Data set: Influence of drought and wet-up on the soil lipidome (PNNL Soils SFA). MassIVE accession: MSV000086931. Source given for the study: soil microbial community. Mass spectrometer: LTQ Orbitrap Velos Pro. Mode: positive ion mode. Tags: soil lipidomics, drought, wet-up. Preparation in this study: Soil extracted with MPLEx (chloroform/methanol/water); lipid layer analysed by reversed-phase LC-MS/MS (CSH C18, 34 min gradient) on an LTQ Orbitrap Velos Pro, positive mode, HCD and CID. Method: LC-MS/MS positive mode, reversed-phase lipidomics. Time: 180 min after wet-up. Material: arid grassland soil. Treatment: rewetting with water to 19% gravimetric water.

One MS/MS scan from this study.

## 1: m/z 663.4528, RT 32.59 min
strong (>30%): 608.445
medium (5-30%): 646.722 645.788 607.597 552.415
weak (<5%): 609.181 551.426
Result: Composition C42H64O4P+; not identified further. This scan alone may not settle the call. Some main peaks are unassigned, so the spectrum may be mixed.
